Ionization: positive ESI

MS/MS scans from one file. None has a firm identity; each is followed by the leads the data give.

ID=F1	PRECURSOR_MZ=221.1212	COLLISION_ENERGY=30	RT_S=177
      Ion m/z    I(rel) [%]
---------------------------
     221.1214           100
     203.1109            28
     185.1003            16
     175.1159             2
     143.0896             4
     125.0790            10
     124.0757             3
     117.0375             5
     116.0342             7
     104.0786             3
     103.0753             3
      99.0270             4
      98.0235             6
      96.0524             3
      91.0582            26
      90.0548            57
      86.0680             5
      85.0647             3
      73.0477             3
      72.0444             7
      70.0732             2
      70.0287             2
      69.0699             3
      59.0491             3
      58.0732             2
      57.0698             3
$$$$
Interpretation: Ion formula C9H18NO5+; adduct and structure open. The selected precursor is its M+1 isotope peak.

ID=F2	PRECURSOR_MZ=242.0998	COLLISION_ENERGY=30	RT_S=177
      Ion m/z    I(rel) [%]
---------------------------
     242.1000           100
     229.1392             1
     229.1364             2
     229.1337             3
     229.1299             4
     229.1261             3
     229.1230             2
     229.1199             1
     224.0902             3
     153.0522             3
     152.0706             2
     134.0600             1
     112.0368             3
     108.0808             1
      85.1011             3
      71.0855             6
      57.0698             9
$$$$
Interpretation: Ion formula probably C9H17NNaO5+. Likely class: Carboxylic acids and derivatives. Estimated probability 0.76.
Peaks: 242.1000 = C9H17NNaO5+ (precursor); 153.0522 = C6H10NaO3+ (C3H7NO2 lost); 152.0706 = C8H10NO2+ (CH7NaO3 lost); 134.0600 = C8H8NO+ (CH9NaO4 lost); 112.0368 = C3H7NNaO2+ (C6H10O3 lost); 108.0808 = C7H10N+ (C2H7NaO5 lost); 85.1011 = C6H13+ (C3H4NNaO5 lost); 71.0855 = C5H11+ (C4H6NNaO5 lost); 57.0698 = C4H9+ (C5H8NNaO5 lost)
Possible structures for C9H17NO5 [M+Na]+ (probability): 0.19 pantothenic acid, CC(C)(CO)C(O)C(=O)NCCC(=O)O; 0.81 not listed

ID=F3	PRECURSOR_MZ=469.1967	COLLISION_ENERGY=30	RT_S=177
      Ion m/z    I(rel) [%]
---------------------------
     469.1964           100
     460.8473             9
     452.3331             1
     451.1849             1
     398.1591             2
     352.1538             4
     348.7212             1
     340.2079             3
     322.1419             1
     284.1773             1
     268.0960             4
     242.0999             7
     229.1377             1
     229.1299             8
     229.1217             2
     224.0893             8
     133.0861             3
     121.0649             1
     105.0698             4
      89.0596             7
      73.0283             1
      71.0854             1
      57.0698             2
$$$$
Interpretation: Small ions: 133.0861 C6H13O3+, 121.0649 C8H9O+, 105.0698 C8H9+, 89.0596 C4H9O2+, 73.0283 C3H5O2+, 71.0854 C5H11+, 57.0698 C4H9+. Commonly read as 133.0861 (polyethylene glycol unit), 89.0596 (polyethylene glycol unit), though other structures fit.

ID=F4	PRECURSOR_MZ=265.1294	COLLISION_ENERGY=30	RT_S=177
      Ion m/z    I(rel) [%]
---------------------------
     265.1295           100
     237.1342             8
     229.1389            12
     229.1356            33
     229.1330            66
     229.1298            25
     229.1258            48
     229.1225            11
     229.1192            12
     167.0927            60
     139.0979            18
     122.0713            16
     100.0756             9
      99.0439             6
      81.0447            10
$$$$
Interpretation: Mass differences fit CO to 237.1342. Small ions: 167.0927 C7H11N4O+, 139.0979 C6H11N4+, 122.0713 C6H8N3+, 100.0756 C5H10NO+, 99.0439 C5H7O2+, 81.0447 C4H5N2+.

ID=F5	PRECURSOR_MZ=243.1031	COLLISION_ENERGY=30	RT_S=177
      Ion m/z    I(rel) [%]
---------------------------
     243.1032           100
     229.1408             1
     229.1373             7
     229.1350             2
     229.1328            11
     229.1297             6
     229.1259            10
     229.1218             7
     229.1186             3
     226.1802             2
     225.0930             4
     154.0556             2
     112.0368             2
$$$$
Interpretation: Ion formula probably C9H17NNaO5+. The selected precursor is its M+1 isotope peak.

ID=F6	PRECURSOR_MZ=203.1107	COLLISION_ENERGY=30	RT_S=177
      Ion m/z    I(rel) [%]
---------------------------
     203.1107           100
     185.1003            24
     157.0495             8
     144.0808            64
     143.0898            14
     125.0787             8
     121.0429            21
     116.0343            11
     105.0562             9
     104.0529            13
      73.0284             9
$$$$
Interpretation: Ion formula C9H16NO4+; adduct and structure open. The selected precursor is its M+1 isotope peak.

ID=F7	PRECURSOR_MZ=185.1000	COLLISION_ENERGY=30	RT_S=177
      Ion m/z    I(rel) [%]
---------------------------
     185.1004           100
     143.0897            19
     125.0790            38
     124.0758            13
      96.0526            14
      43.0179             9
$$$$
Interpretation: Ion formula C9H14NO3+; adduct and structure open. The selected precursor is its M+1 isotope peak.

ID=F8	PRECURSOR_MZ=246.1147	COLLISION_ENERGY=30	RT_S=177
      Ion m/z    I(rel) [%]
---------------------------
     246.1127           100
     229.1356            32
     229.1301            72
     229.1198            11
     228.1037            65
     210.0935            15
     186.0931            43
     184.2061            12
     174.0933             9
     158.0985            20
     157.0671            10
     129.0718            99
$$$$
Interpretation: Mass differences fit H2O to 228.1037, 2 H2O to 210.0935, C2H4O2 to 186.0931.

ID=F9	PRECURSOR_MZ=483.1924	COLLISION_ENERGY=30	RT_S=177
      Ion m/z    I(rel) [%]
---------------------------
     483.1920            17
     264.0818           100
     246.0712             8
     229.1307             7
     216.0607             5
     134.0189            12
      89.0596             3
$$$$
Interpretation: Candidate ion formulas, none certain: C19H36N2O8PS+ (94% of fragment height).

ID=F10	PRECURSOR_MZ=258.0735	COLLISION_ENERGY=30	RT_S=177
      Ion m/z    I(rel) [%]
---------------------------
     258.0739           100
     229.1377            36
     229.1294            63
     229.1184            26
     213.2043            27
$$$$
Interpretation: Ion formula probably C9H17KNO5+. Another ion of the same compound would help confirm this.

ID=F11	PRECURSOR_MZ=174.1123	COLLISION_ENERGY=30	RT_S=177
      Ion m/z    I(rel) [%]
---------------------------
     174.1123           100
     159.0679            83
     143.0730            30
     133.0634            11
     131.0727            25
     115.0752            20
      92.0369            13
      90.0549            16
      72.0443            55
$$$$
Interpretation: Likely formula C8H15NO3 ([M+H]+, ion C8H16NO3+).

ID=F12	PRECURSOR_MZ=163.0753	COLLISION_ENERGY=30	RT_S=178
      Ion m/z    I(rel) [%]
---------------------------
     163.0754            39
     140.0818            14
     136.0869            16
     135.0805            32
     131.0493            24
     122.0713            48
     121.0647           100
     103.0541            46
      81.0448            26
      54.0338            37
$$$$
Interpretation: Likely formula C10H10O2 ([M+H]+, ion C10H11O2+). Estimated probability 0.88.
Peaks: 163.0754 = C10H11O2+ (precursor); 135.0805 = C9H11O+ (CO lost); 131.0493 = C9H7O+ (CH4O lost); 121.0647 = C8H9O+ (C2H2O lost); 103.0541 = C8H7+ (C2H4O2 lost)

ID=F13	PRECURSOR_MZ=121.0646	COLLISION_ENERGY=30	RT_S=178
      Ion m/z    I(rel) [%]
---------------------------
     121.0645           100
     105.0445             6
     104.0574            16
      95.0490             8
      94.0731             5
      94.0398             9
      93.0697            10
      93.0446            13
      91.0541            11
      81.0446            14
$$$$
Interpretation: Ion formula C8H9O+; adduct and structure open.

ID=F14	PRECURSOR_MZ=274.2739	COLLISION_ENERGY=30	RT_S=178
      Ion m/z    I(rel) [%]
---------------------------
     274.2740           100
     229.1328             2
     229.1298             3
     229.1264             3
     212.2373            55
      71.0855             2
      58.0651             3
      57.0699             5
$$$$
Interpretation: [M+H]+ of C16H35NO2; a weak lead is Lauryldiethanolamine, CCCCCCCCCCCCN(CCO)CCO or something close to it. Likely class: Organonitrogen compounds. Estimated probability 0.65.
Peaks: 274.2740 = C16H36NO2+ (precursor); 212.2373 = C14H30N+ (C2H6O2 lost); 58.0651 = C3H8N+; 57.0699 = C4H9+
Possible structures for C16H35NO2 [M+H]+ (probability): 0.65 Lauryldiethanolamine, CCCCCCCCCCCCN(CCO)CCO; 0.35 not listed

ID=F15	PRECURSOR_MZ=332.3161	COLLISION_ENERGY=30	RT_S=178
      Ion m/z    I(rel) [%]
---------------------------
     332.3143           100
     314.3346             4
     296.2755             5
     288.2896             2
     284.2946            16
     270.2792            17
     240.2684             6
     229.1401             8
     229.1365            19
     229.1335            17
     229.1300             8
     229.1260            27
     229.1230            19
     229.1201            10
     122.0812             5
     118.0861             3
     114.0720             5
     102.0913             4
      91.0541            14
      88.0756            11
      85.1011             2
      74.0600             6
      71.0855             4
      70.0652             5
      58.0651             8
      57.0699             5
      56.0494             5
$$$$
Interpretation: Small ions: 122.0812 C4H12NO3+, 118.0861 C5H12NO2+, 102.0913 C5H12NO+, 91.0541 C7H7+, 88.0756 C4H10NO+, 85.1011 C6H13+, 74.0600 C3H8NO+, 71.0855 C5H11+, 70.0652 C4H8N+, 58.0651 C3H8N+, 57.0699 C4H9+, 56.0494 C3H6N+. Commonly read as 91.0541 (benzyl or tropylium), 70.0652 (proline immonium), though other structures fit.
